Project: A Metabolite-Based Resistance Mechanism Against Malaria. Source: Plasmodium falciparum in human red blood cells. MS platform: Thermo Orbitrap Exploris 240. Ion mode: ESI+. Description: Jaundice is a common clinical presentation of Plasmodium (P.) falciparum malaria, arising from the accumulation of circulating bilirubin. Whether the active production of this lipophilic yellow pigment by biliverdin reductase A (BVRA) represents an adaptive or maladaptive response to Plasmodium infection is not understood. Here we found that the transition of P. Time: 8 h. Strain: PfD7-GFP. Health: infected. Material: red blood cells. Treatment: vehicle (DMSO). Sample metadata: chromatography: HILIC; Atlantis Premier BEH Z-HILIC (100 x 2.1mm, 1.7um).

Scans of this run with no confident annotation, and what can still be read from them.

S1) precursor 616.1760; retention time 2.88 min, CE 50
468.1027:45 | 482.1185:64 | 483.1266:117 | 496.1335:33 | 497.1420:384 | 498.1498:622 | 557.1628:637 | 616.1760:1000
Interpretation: Ranked ion formulas (unconfirmed): C24H36NNaO14P+ (100% of fragment height).

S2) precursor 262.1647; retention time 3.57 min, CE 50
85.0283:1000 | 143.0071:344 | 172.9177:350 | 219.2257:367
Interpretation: Ion formula probably C12H24NO5+. This scan alone may not settle the call. Some main peaks are unassigned, so the spectrum may be mixed.

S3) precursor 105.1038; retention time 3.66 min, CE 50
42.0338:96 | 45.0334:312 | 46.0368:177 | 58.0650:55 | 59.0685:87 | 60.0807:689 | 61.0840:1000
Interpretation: Low-mass fragments fit 60.0807 C3H10N+, 58.0650 C3H8N+, 45.0334 C2H5O+. The spectrum may be mixed.

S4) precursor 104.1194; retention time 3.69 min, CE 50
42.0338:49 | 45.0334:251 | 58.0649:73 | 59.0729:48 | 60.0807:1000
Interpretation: Low-mass fragments fit 60.0807 C3H10N+, 58.0649 C3H8N+. The spectrum may be mixed.

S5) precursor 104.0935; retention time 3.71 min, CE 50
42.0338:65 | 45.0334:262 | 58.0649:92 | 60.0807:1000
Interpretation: Low-mass fragments fit 60.0807 C3H10N+, 58.0649 C3H8N+, 45.0334 C2H5O+. The spectrum may be mixed.

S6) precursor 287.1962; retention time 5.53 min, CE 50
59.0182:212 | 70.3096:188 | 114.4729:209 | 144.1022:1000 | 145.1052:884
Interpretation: Ion formula probably C14H27N2O4+. Some main peaks are unassigned, so the spectrum may be mixed.

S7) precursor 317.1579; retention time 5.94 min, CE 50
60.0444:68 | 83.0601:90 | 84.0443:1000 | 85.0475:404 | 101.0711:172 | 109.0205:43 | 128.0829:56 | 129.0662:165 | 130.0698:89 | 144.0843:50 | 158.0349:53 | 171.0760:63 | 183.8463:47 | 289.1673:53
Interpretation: Low-mass fragments fit 171.0760 C7H11N2O3+, 129.0662 C5H9N2O2+, 101.0711 C4H9N2O+, 84.0443 C4H6NO+, 83.0601 C4H7N2+, 60.0444 C2H6NO+. The spectrum may be mixed.

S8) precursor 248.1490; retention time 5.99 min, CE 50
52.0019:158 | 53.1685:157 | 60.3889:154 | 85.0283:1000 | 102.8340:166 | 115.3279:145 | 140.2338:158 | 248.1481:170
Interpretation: Ion formula C11H22NO5+; adduct and structure open. This scan alone may not settle the call. Confidence 0.97.
Annotated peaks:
248.1481 = precursor
85.0283 = C4H5O2+

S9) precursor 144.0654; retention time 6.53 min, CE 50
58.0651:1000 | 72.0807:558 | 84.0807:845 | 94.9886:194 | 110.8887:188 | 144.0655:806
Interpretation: Ion C6H10NO3+, likely [M+H]+ of C6H9NO3; structure open. Confidence 0.80. The spectrum may be mixed.
Annotated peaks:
144.0655 = precursor
72.0807 = C4H10N+ (loss of C2O3)
58.0651 = C3H8N+ (loss of C3H2O3)
Chance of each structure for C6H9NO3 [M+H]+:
Trimethadione, CN1C(=O)OC(C)(C)C1=O: 0.41
not listed: 0.59

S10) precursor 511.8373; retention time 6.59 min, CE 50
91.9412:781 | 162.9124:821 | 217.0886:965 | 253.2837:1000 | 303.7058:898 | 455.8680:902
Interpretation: Likely inorganic or metal-containing ion. Confidence 0.65.

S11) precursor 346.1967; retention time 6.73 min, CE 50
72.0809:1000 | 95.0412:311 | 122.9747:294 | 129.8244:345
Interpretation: Ion formula probably C15H28N3O6+. This scan alone may not settle the call. Confidence 0.70.
Annotated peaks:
72.0809 = C4H10N+

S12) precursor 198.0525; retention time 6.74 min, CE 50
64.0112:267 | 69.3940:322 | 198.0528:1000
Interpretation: Ion formula probably C7H13KNO3+. This ion alone may not settle the call.

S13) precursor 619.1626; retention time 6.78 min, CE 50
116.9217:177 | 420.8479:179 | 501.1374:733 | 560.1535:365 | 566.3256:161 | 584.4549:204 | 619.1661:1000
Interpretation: Ion formula probably C27H32NaO15+. Confidence 0.88.
Annotated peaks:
619.1661 = precursor
560.1535 = C27H28O13+•

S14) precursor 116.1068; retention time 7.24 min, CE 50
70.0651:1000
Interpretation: Ion formula C6H14NO+; adduct and structure open. Confidence 1.00. The spectrum may be mixed.
Annotated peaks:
70.0651 = C4H8N+ (loss of C2H6O)

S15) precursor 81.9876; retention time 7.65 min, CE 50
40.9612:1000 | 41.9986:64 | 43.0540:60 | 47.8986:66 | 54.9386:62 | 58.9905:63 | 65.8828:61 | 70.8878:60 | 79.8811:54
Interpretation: Likely inorganic or metal-containing ion. Confidence 0.65.

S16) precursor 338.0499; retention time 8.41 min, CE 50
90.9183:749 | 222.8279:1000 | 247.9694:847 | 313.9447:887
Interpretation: Likely inorganic or metal-containing ion. Confidence 0.65.
